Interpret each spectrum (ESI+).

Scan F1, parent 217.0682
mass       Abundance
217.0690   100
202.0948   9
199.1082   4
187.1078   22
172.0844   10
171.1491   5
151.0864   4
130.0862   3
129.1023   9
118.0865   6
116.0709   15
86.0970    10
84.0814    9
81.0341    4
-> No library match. No formula scored well. By mass alone: 81.0341 C5H5O+. It comes off at 50 s.

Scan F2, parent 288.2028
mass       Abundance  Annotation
288.2021   100        precursor
271.1762   19         C12H23N4O3+ (loss of NH3)
229.1543   9          C11H21N2O3+ (loss of CH5N3)
185.1647   16         C10H21N2O+ (loss of C2H5N3O2)
175.1191   52         C6H15N4O2+ (loss of C6H11NO)
171.1491   15         C9H19N2O+ (loss of C3H7N3O2)
145.0971   12
130.0864   10         C6H12NO2+ (loss of C6H14N4O)
129.1023   31         C6H13N2O+ (loss of C6H13N3O2)
116.0708   47         C5H10NO2+ (loss of C7H16N4O)
112.0872   10         C5H10N3+ (loss of C7H16N2O3)
86.0969    67         C5H12N+
84.0813    44         C5H10N+
84.0449    12         C4H6NO+
-> Likely isoleucylarginine, CCC(C)C(N)C(=O)NC(CCCN=C(N)N)C(=O)O or a close isomer (C12H25N5O3, [M+H]+). Likely class: Carboxylic acids and derivatives. It comes off at 53 s.
Chance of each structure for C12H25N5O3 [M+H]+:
LR dipeptide, CC(C)CC(N)C(=O)NC(CCCN=C(N)N)C(=O)O 0.24
isoleucylarginine, CCC(C)C(N)C(=O)NC(CCCN=C(N)N)C(=O)O 0.13
not listed 0.63

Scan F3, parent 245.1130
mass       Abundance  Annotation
245.1130   100        precursor
230.0896   15         C9H14N2O5+•
227.1024   2          C10H15N2O4+ (loss of H2O)
209.0919   5          C10H13N2O3+ (loss of 2 H2O)
199.1075   2          C9H15N2O3+ (loss of CH2O2)
197.0920   1          C9H13N2O3+ (loss of CH4O2)
186.0998   22
184.0841   1
151.0865   1          C8H11N2O+ (loss of C2H6O4)
150.0787   1
146.0810   3          C6H12NO3+ (loss of C4H5NO2)
137.0709   3          C7H9N2O+ (loss of C3H8O4)
132.0656   1          C5H10NO3+ (loss of C5H7NO2)
86.0969    2          C5H12N+ (loss of C5H5NO5)
-> Likely Palythine, COC1=C(NCC(=O)O)CC(O)(CO)CC1=N (C10H16N2O5, [M+H]+). Likely class: Carboxylic acids and derivatives. It comes off at 55 s.
Chance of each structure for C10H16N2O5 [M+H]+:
Palythine, COC1=C(NCC(=O)O)CC(O)(CO)CC1=N 0.79
not listed 0.21

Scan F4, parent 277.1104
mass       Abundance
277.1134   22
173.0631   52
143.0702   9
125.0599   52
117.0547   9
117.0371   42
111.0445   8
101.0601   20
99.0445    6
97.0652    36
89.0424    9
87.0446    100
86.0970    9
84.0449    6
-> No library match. Candidate ion formulas, none certain: C12H21O5S+ (78% of fragment height). By mass alone: 143.0702 C7H11O3+, 125.0599 C7H9O2+, 117.0547 C5H9O3+, 111.0445 C6H7O2+, 101.0601 C5H9O2+, 99.0445 C5H7O2+, 97.0652 C6H9O+, 87.0446 C4H7O2+, 86.0970 C5H12N+, 84.0449 C4H6NO+. It comes off at 57 s.

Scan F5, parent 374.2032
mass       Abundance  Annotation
356.1927   69         C15H26N5O5+ (loss of H2O)
240.0978   88         C10H14N3O4+ (loss of C5H14N2O2)
239.1137   40         C10H15N4O3+ (loss of C5H13NO3)
229.1180   27         C10H17N2O4+ (loss of C5H11N3O2)
212.1029   28         C9H14N3O3+ (loss of C6H14N2O3)
211.1197   31         C9H15N4O2+ (loss of C6H13NO4)
183.1128   32         C9H15N2O2+ (loss of C6H13N3O4)
147.0764   27         C5H11N2O3+
129.1024   25         C6H13N2O+
129.0660   83         C5H9N2O2+
128.0820   46         C5H10N3O+
86.0970    57         C5H12N+
84.0450    100        C4H6NO+
83.0610    33         C4H7N2+
-> [M+H]+ of C15H27N5O6; a weak lead is Gln-Gln-Val, CC(C)C(NC(=O)C(CCC(N)=O)NC(=O)C(N)CCC(N)=O)C(=O)O or something close to it. Likely class: Polypeptides. It comes off at 59 s.
Chance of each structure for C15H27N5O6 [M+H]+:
Gln-Gln-Val, CC(C)C(NC(=O)C(CCC(N)=O)NC(=O)C(N)CCC(N)=O)C(=O)O 0.34
not listed 0.66

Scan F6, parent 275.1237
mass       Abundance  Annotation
275.1237   100        precursor
260.1002   16         C10H16N2O6+•
200.0792   7          C8H12N2O4+•
158.1372   8
141.0911   11         C8H13O2+ (loss of C3H6N2O4)
141.0005   11
129.1024   7          C6H13N2O+ (loss of C5H6O5)
123.0805   10         C8H11O+ (loss of C3H8N2O5)
99.0445    6          C5H7O2+ (loss of C6H12N2O4)
87.1003    6
87.0446    11         C4H7O2+ (loss of C7H12N2O4)
86.0970    19         C5H12N+ (loss of C6H7NO6)
84.0813    9          C5H10N+ (loss of C6H9NO6)
81.0705    7          C6H9+ (loss of C5H10N2O6)
-> Ion formula probably C11H19N2O6+. The call may need more than this one scan. It comes off at 59 s.
Chance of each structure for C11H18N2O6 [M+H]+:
CC(=O)NCCCC(NC(=O)CCC(=O)O)C(=O)O (in silico) 0.10
CC(=O)NC(CCCNC(=O)CCC(=O)O)C(=O)O (in silico) 0.03
not listed 0.87

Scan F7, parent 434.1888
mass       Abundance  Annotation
434.1891   100        precursor
416.1774   8          C17H30N5O3S2+ (loss of H2O)
392.1786   5          C15H30N5O3S2+ (loss of C2H2O)
323.1568   10         C12H27N4O2S2+ (loss of C5H5NO2)
306.1306   5          C12H24N3O2S2+ (loss of C5H8N2O2)
240.1708   4          C12H22N3O2+ (loss of C5H10N2O2S2)
201.0692   16
169.0971   25         C8H13N2O2+
148.0603   6          C5H10NO4+
129.1023   6          C6H13N2O+
127.0868   12         C6H11N2O+
96.0448    4          C5H6NO+
86.0970    9          C5H12N+
84.0813    5          C5H10N+
-> Likely formula C17H31N5O4S2 ([M+H]+, ion C17H32N5O4S2+). This scan alone may not settle the call. It comes off at 61 s.

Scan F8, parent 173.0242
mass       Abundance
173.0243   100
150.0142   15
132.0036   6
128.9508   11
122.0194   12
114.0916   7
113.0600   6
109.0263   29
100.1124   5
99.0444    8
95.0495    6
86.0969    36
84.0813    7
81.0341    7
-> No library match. No formula scored well. By mass alone: 99.0444 C5H7O2+, 95.0495 C6H7O+. It comes off at 63 s.

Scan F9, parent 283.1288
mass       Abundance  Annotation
283.1286   38         precursor
265.1180   13         C13H17N2O4+ (loss of H2O)
237.1234   23         C12H17N2O3+ (loss of CH2O2)
182.0812   100        C9H12NO3+ (loss of C4H7NO2)
165.0546   53         C9H9O3+ (loss of C4H10N2O2)
147.0440   5          C9H7O2+ (loss of C4H12N2O3)
137.0459   22
136.0757   52         C8H10NO+ (loss of C5H9NO4)
123.0442   6          C7H7O2+ (loss of C6H12N2O3)
120.0810   8          C8H10N+ (loss of C5H9NO5)
119.0491   6          C8H7O+ (loss of C5H12N2O4)
101.0713   6          C4H9N2O+ (loss of C9H10O4)
88.1127    5          C5H14N+ (loss of C8H5NO5)
84.0449    8          C4H6NO+ (loss of C9H13NO4)
-> [M+H]+ of C13H18N2O5; a weak lead is Thr-Tyr, CC(O)C(N)C(=O)NC(Cc1ccc(O)cc1)C(=O)O or something close to it. Likely class: Carboxylic acids and derivatives. It comes off at 70 s.
Chance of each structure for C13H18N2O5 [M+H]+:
Thr-Tyr, CC(O)C(N)C(=O)NC(Cc1ccc(O)cc1)C(=O)O 0.66
not listed 0.34

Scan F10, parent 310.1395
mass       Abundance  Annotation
293.1130   35         C14H17N2O5+ (loss of NH3)
292.1290   100        C14H18N3O4+ (loss of H2O)
247.1076   54         C13H15N2O3+ (loss of CH5NO2)
246.1238   16         C13H16N3O2+ (loss of CH2O2 + H2O)
213.1232   14         C10H17N2O3+ (loss of C4H3NO2)
202.0862   9          C12H12NO2+ (loss of C2H8N2O3)
182.0812   55         C9H12NO3+ (loss of C5H8N2O2)
165.0546   30         C9H9O3+ (loss of C5H11N3O2)
136.0757   71         C8H10NO+ (loss of C6H10N2O4)
120.0810   5          C8H10N+ (loss of C6H10N2O5)
101.0714   10         C4H9N2O+
86.0970    5          C5H12N+
84.0449    34         C4H6NO+
83.0609    55         C4H7N2+
-> Likely Gln-Tyr, NC(=O)CCC(N)C(=O)NC(Cc1ccc(O)cc1)C(=O)O or a close isomer (C14H19N3O5, [M+H]+). Likely class: Carboxylic acids and derivatives. It comes off at 72 s.
Chance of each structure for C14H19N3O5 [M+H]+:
Gln-Tyr, NC(=O)CCC(N)C(=O)NC(Cc1ccc(O)cc1)C(=O)O 0.71
not listed 0.29

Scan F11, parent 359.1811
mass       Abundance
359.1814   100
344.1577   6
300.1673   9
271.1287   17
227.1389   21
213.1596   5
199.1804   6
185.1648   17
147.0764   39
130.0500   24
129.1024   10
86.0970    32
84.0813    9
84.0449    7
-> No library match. Candidate ion formulas, none certain: C16H27N2O7+ (94% of fragment height). If right, neutral C16H26N2O7, [M+H]+. Under C16H27N2O7+: assigned ions: 271.1287 C12H19N2O5+, 227.1389 C11H19N2O3+, 213.1596 C11H21N2O2+, 199.1804 C11H23N2O+, 185.1648 C10H21N2O+, 147.0764 C5H11N2O3+, 130.0500 C5H8NO3+, 129.1024 C6H13N2O+, 86.0970 C5H12N+, 84.0813 C5H10N+, 84.0449 C4H6NO+. Precursor loses C5H8O4 to 227.1389. It comes off at 73 s.

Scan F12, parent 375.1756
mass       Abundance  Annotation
375.1759   100        precursor
360.1521   5          C15H24N2O8+•
357.1761   5
287.1234   17         C12H19N2O6+ (loss of C4H8O2)
243.1337   10         C11H19N2O4+ (loss of C5H8O4)
202.0946   4
200.1394   6
197.1284   10         C10H17N2O2+ (loss of C6H10O6)
196.1443   10
143.1178   4          C7H15N2O+
134.0448   10         C4H8NO4+
129.1022   5          C6H13N2O+
86.0969    31         C5H12N+
84.0449    7          C4H6NO+
-> Ion formula probably C16H27N2O8+. It comes off at 77 s.

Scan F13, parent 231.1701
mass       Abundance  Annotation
231.1702   10         precursor
147.1129   3
130.0863   3
129.1024   6          C6H13N2O+ (loss of C5H10O2)
118.0865   2
97.0111    3
86.0970    100        C5H12N+ (loss of C6H11NO3)
84.0814    6          C5H10N+ (loss of C6H13NO3)
-> [M+H]+ of C11H22N2O3; a weak lead is H-Ile-Val-OH, CCC(C)C(N)C(=O)NC(C(=O)O)C(C)C or something close to it. Likely class: Carboxylic acids and derivatives. It comes off at 83 s.
Chance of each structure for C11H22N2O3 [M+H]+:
H-Ile-Val-OH, CCC(C)C(N)C(=O)NC(C(=O)O)C(C)C 0.25
Leucylvaline, CC(C)CC(N)C(=O)NC(C(=O)O)C(C)C 0.06
not listed 0.69

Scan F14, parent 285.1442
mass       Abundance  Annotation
285.1444   100        precursor
281.1869   1
270.1209   9          C12H18N2O5+•
245.1129   8          C10H17N2O5+ (loss of C3H4)
241.0816   5          C10H13N2O5+ (loss of C3H8)
226.1311   14         C11H18N2O3+•
209.0920   11         C10H13N2O3+ (loss of C3H8O2)
197.0920   9          C9H13N2O3+ (loss of C4H8O2)
194.0684   2          C9H10N2O3+•
186.0999   2
163.0865   4          C9H11N2O+ (loss of C4H10O4)
150.0789   6          C8H10N2O+•
149.0707   2          C8H9N2O+ (loss of C5H12O4)
86.0970    2          C5H12N+ (loss of C8H9NO5)
-> Tentatively Palythene, CC=CNC1=C(OC)C(=NCC(=O)O)CC(O)(CO)C1 (C13H20N2O5, [M+H]+). Likely class: Carboxylic acids and derivatives. It comes off at 84 s.
Chance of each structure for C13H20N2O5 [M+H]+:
Palythene, CC=CNC1=C(OC)C(=NCC(=O)O)CC(O)(CO)C1 0.68
not listed 0.32

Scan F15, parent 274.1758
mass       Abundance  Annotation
203.1390   4
185.1285   27         C9H17N2O2+ (loss of C3H7NO2)
161.0921   11         C6H13N2O3+ (loss of C6H11NO)
157.1336   82         C8H17N2O+ (loss of C4H7NO3)
129.1024   7          C6H13N2O+ (loss of C6H11NO3)
86.0970    100        C5H12N+ (loss of C7H12N2O4)
84.0814    3
-> Likely formula C12H23N3O4 ([M+H]+, ion C12H24N3O4+). Likely class: Polypeptides. It comes off at 85 s.
Chance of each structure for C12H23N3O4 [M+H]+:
Ile-Ala-Ala, CCC(C)C(N)C(=O)NC(C)C(=O)NC(C)C(=O)O 0.13
Leu-Ala-Ala, CC(C)CC(N)C(=O)NC(C)C(=O)NC(C)C(=O)O 0.07
Ala-Ile-Ala, CCC(C)C(NC(=O)C(C)N)C(=O)NC(C)C(=O)O 0.05
Ala-Leu-Ala, CC(C)CC(NC(=O)C(C)N)C(=O)NC(C)C(=O)O 0.03
not listed 0.72

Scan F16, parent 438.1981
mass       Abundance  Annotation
420.1874   60         C19H26N5O6+ (loss of H2O)
293.1129   21         C14H17N2O5+ (loss of C5H11N3O2)
240.0977   72         C10H14N3O4+ (loss of C9H14N2O3)
239.1137   47
212.1028   27         C9H14N3O3+
211.1189   43         C9H15N4O2+
182.0811   76         C9H12NO3+
165.0546   34         C9H9O3+
136.0757   57         C8H10NO+
129.0659   95         C5H9N2O2+
128.0819   65         C5H10N3O+
101.0713   23         C4H9N2O+
84.0449    100        C4H6NO+
83.0609    41         C4H7N2+
-> [M+H]+ of C19H27N5O7; a weak lead is NC(=O)CCC(N)C(=O)NC(CCC(N)=O)C(=O)NC(Cc1ccc(O)cc1)C(=O)O or something close to it. It comes off at 87 s.
Chance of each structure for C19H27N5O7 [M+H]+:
NC(=O)CCC(N)C(=O)NC(CCC(N)=O)C(=O)NC(Cc1ccc(O)cc1)C(=O)O 0.65
not listed 0.35

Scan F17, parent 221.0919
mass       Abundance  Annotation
221.0922   25         precursor
204.0654   4
175.0865   100        C10H11N2O+ (loss of CH2O2)
158.0600   38         C10H8NO+ (loss of CH5NO2)
157.0759   10         C10H9N2+ (loss of CH2O2 + H2O)
132.0444   9          C8H6NO+ (loss of C3H7NO2)
130.0652   20         C9H8N+ (loss of C2H5NO3)
-> Tentatively Oxindolylalanine, NC(CC1C(=O)Nc2ccccc21)C(=O)O (C11H12N2O3, [M+H]+). Likely class: Indoles and derivatives. It comes off at 99 s.
Chance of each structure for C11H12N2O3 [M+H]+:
Oxindolylalanine, NC(CC1C(=O)Nc2ccccc21)C(=O)O 0.64
O=C(O)C1CC2c3ccccc3NOC2N1 0.04
2-(3-amino-2-oxo-3,4-dihydro-1H-quinolin-4-yl)acetic acid, NC1C(=O)Nc2ccccc2C1CC(=O)O 0.04
O=C(O)C1CC2(O)c3ccccc3NC2N1 0.03
not listed 0.25

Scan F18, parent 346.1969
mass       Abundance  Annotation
247.1288   4
233.1131   8          C9H17N2O5+ (loss of C6H11NO)
213.1596   26         C11H21N2O2+ (loss of C4H7NO4)
185.1648   76         C10H21N2O+ (loss of C5H7NO5)
86.0970    100        C5H12N+
-> Likely formula C15H27N3O6 ([M+H]+, ion C15H28N3O6+). Likely class: Polypeptides. It comes off at 101 s.
Chance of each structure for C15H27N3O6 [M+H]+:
Leu-Val-Asp, CC(C)CC(N)C(=O)NC(C(=O)NC(CC(=O)O)C(=O)O)C(C)C 0.30
Ile-Val-Asp, CCC(C)C(N)C(=O)NC(C(=O)NC(CC(=O)O)C(=O)O)C(C)C 0.10
not listed 0.60

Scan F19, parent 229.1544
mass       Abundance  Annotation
229.1545   27         precursor
116.0708   100        C5H10NO2+ (loss of C6H11NO)
86.0970    55         C5H12N+ (loss of C6H9NO3)
81.0340    2
-> [M+H]+ of C11H20N2O3; a weak lead is H-Ile-Pro-OH, CCC(C)C(N)C(=O)N1CCCC1C(=O)O or something close to it. Likely class: Carboxylic acids and derivatives. It comes off at 101 s.
Chance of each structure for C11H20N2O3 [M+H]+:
H-Ile-Pro-OH, CCC(C)C(N)C(=O)N1CCCC1C(=O)O 0.18
Leucylproline, CC(C)CC(N)C(=O)N1CCCC1C(=O)O 0.14
not listed 0.68

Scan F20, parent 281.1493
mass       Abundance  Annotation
281.1496   28         precursor
263.0994   5
235.1022   11
182.0812   47         C9H12NO3+ (loss of C5H9NO)
165.0546   22         C9H9O3+ (loss of C5H12N2O)
136.0757   100        C8H10NO+ (loss of C6H11NO3)
129.1020   6          C6H13N2O+ (loss of C8H8O3)
123.0793   8
120.0809   14         C8H10N+ (loss of C6H11NO4)
119.0494   7          C8H7O+ (loss of C6H14N2O3)
104.0532   7
91.0546    6          C7H7+ (loss of C7H14N2O4)
86.0970    9          C5H12N+ (loss of C9H9NO4)
84.0814    5          C5H10N+ (loss of C9H11NO4)
-> Likely formula C14H20N2O4 ([M+H]+, ion C14H21N2O4+). Likely class: Carboxylic acids and derivatives. It comes off at 102 s.
Chance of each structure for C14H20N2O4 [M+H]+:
Val-Tyr, CC(C)C(N)C(=O)NC(Cc1ccc(O)cc1)C(=O)O 0.13
2-(5-aminopentanoylamino)-3-(4-hydroxyphenyl)propanoic acid, NCCCCC(=O)NC(Cc1ccc(O)cc1)C(=O)O 0.09
Tyrosyl-Valine, CC(C)C(NC(=O)C(N)Cc1ccc(O)cc1)C(=O)O 0.06
not listed 0.72

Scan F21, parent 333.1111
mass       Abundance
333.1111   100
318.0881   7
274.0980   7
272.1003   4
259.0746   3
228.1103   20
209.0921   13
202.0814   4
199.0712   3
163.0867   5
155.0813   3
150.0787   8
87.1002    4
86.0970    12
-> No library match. Candidate ion formulas, none certain: C13H21N2O6S+ (80% of fragment height). If right, neutral C13H20N2O6S, [M+H]+. Under C13H21N2O6S+: assigned ions: 259.0746 C10H15N2O4S+, 209.0921 C10H13N2O3+, 199.0712 C8H11N2O4+, 163.0867 C9H11N2O+, 155.0813 C7H11N2O2+, 86.0970 C5H12N+. It comes off at 103 s.

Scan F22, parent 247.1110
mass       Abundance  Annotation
247.1093   21         precursor
212.0917   10
201.1233   26         C9H17N2O3+ (loss of CH2S)
199.1077   10         C9H15N2O3+ (loss of CH4S)
187.1077   8          C8H15N2O3+ (loss of C2H4S)
183.1128   6          C9H15N2O2+ (loss of CH4OS)
166.0862   12         C9H12NO2+ (loss of CH7NOS)
141.1022   13         C7H13N2O+ (loss of C3H6O2S)
132.1020   29         C6H14NO2+ (loss of C4H5NOS)
119.0163   5          C4H7O2S+ (loss of C6H12N2O)
116.0709   100        C5H10NO2+ (loss of C5H9NOS)
104.0532   62         C4H10NS+ (loss of C6H9NO3)
88.0398    19         C3H6NO2+ (loss of C7H13NOS)
86.0970    34         C5H12N+ (loss of C5H7NO3S)
-> Likely Methionylproline, CSCCC(N)C(=O)N1CCCC1C(=O)O or a close isomer (C10H18N2O3S, [M+H]+). Likely class: Carboxylic acids and derivatives. It comes off at 106 s.
Chance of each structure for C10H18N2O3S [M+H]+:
Methionylproline, CSCCC(N)C(=O)N1CCCC1C(=O)O 0.70
not listed 0.30

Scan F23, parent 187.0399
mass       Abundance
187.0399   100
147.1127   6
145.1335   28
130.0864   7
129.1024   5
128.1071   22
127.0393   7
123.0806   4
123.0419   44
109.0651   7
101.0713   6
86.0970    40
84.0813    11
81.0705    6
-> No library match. No formula scored well. By mass alone: 109.0651 C7H9O+. It comes off at 107 s.

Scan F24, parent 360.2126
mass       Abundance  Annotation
272.1319   3
261.1440   5          C11H21N2O5+ (loss of C5H9NO)
247.1286   9          C10H19N2O5+ (loss of C6H11NO)
228.1424   4
213.1597   28         C11H21N2O2+ (loss of C5H9NO4)
200.1839   4
199.1805   5          C11H23N2O+ (loss of C5H7NO5)
185.1648   77         C10H21N2O+ (loss of C6H9NO5)
148.0604   16         C5H10NO4+
130.0500   5          C5H8NO3+
129.1023   4
87.1002    4
86.0970    100        C5H12N+
84.0449    4
-> [M+H]+ of C16H29N3O6; a weak lead is Ile-Val-Glu, CCC(C)C(N)C(=O)NC(C(=O)NC(CCC(=O)O)C(=O)O)C(C)C or something close to it. Likely class: Polypeptides. It comes off at 109 s.
Chance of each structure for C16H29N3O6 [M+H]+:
Leu-Val-Glu, CC(C)CC(N)C(=O)NC(C(=O)NC(CCC(=O)O)C(=O)O)C(C)C 0.18
Ile-Val-Glu, CCC(C)C(N)C(=O)NC(C(=O)NC(CCC(=O)O)C(=O)O)C(C)C 0.09
Val-Leu-Glu, CC(C)CC(NC(=O)C(N)C(C)C)C(=O)NC(CCC(=O)O)C(=O)O 0.04
not listed 0.69

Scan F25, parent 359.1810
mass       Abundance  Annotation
359.1812   100        precursor
344.1576   6          C15H24N2O7+•
300.1678   10         C14H24N2O5+•
271.1287   17         C12H19N2O5+ (loss of C4H8O2)
227.1741   7
227.1391   20         C11H19N2O3+ (loss of C5H8O4)
199.1805   21         C11H23N2O+ (loss of C5H4O6)
186.0998   4
185.1648   8          C10H21N2O+ (loss of C6H6O6)
147.0764   5          C5H11N2O3+
133.0608   8          C4H9N2O3+
129.1023   14         C6H13N2O+
86.0970    49         C5H12N+
84.0814    8          C5H10N+
-> Ion formula probably C16H27N2O7+. This scan alone may not settle the call. It comes off at 110 s.

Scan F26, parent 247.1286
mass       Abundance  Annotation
247.1301   7          precursor
212.0917   18         C10H14NO4+ (loss of H2O + NH3)
201.1233   46         C9H17N2O3+ (loss of CH2O2)
199.1077   9          C9H15N2O3+ (loss of CH4O2)
187.1077   14         C8H15N2O3+ (loss of C2H4O2)
183.1128   9          C9H15N2O2+ (loss of CH2O2 + H2O)
166.0862   23         C9H12NO2+ (loss of CH7NO3)
141.1022   23         C7H13N2O+ (loss of C3H6O4)
132.1020   52         C6H14NO2+ (loss of C4H5NO3)
116.0708   100        C5H10NO2+ (loss of C5H9NO3)
110.0239   7          C5H4NO2+ (loss of C5H15NO3)
104.0532   61
88.0398    33         C3H6NO2+ (loss of C7H13NO3)
86.0970    59         C5H12N+ (loss of C5H7NO5)
-> [M+H]+ of C10H18N2O5; a weak lead is Asp-Ile, CCC(C)C(NC(=O)C(N)CC(=O)O)C(=O)O or something close to it. Likely class: Carboxylic acids and derivatives. It comes off at 111 s.
Chance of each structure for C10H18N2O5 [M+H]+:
Asp-Ile, CCC(C)C(NC(=O)C(N)CC(=O)O)C(=O)O 0.62
aspartylleucine, CC(C)CC(NC(=O)C(N)CC(=O)O)C(=O)O 0.11
not listed 0.27

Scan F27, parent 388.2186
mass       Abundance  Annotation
370.2086   73         C16H28N5O5+ (loss of H2O)
243.1337   26         C11H19N2O4+ (loss of C5H11N3O2)
240.0978   88         C10H14N3O4+ (loss of C6H16N2O2)
239.1139   40         C10H15N4O3+ (loss of C6H15NO3)
212.1032   27         C9H14N3O3+ (loss of C7H16N2O3)
211.1191   36         C9H15N4O2+ (loss of C7H15NO4)
197.1284   28         C10H17N2O2+ (loss of C6H13N3O4)
132.1020   37         C6H14NO2+
129.0660   95         C5H9N2O2+
128.0820   43         C5H10N3O+
101.0714   26         C4H9N2O+
86.0970    99         C5H12N+
84.0450    100        C4H6NO+
83.0610    34         C4H7N2+
-> [M+H]+ of C16H29N5O6; a weak lead is Gln-Gln-Ile, CCC(C)C(NC(=O)C(CCC(N)=O)NC(=O)C(N)CCC(N)=O)C(=O)O or something close to it. It comes off at 119 s.
Chance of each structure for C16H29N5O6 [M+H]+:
Gln-Gln-Leu, CC(C)CC(NC(=O)C(CCC(N)=O)NC(=O)C(N)CCC(N)=O)C(=O)O 0.28
Gln-Gln-Ile, CCC(C)C(NC(=O)C(CCC(N)=O)NC(=O)C(N)CCC(N)=O)C(=O)O 0.15
not listed 0.57

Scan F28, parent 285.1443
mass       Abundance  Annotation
285.1444   100        precursor
270.1209   8          C12H18N2O5+•
239.1384   1          C12H19N2O3+ (loss of CH2O2)
226.1311   17         C11H18N2O3+•
224.1156   1
209.0920   16         C10H13N2O3+ (loss of C3H8O2)
197.0917   1          C9H13N2O3+ (loss of C4H8O2)
194.0685   2          C9H10N2O3+•
163.0865   7          C9H11N2O+ (loss of C4H10O4)
154.0862   1          C8H12NO2+ (loss of C5H9NO3)
153.0658   1          C7H9N2O2+ (loss of C6H12O3)
150.0788   8          C8H10N2O+•
149.0706   2          C8H9N2O+ (loss of C5H12O4)
86.0970    1          C5H12N+ (loss of C8H9NO5)
-> Likely Palythene, CC=CNC1=C(OC)C(=NCC(=O)O)CC(O)(CO)C1 (C13H20N2O5, [M+H]+). Likely class: Carboxylic acids and derivatives. It comes off at 122 s.
Chance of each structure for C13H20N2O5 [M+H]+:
Palythene, CC=CNC1=C(OC)C(=NCC(=O)O)CC(O)(CO)C1 0.73
not listed 0.27

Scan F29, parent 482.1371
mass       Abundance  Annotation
464.1266   100        C16H26N5O7S2+ (loss of H2O)
390.0786   26         C14H20N3O6S2+ (loss of C2H8N2O2)
362.0839   44         C13H20N3O5S2+ (loss of C3H8N2O3)
314.0803   54         C12H16N3O5S+ (loss of C4H12N2O3S)
241.0818   36         C10H13N2O5+
240.0978   35         C10H14N3O4+
225.0362   24
223.0712   21         C10H11N2O4+
177.0328   25
130.0500   65         C5H8NO3+
129.0660   26         C5H9N2O2+
122.0095   51
84.0450    82         C4H6NO+
83.0610    54         C4H7N2+
-> Likely formula C16H27N5O8S2 ([M+H]+, ion C16H28N5O8S2+). Likely class: Polypeptides. It comes off at 122 s.

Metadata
Source given for the study: environmental samples
Acquired on: Q Exactive
Study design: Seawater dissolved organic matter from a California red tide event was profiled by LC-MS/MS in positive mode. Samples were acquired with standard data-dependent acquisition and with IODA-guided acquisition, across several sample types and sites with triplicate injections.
Run details: material: seawater dissolved organic matter; method: IODA acquisition, positive mode
Title: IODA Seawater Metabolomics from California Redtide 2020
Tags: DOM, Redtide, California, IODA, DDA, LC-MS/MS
